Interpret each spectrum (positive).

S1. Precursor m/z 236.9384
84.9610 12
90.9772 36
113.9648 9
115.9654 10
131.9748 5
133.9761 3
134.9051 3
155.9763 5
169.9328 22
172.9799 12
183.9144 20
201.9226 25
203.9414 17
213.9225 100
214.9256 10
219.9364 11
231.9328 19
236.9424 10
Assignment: Likely inorganic or metal-containing ion. Eluted at 8.0 min.

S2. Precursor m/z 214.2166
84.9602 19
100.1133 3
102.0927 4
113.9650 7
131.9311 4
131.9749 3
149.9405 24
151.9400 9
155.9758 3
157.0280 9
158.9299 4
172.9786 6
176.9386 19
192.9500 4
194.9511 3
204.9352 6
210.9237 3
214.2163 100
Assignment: Ion formula probably C13H28NO+. The call may need more than this one scan. Eluted at 8.0 min.

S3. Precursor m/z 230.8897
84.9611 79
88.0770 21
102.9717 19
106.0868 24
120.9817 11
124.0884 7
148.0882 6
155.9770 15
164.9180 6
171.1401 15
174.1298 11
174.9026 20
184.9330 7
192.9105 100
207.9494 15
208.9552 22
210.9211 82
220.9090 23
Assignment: Likely inorganic or metal-containing ion. Eluted at 8.0 min.

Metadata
Organism: Homo sapiens
Mass spectrometer: Q Exactive
Preparation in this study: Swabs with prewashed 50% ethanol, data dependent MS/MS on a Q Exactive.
Material: skin or object surface swab
Extract: 50% ethanol swab
Dataset: MS Group 4 Person 4.1 through 4.4
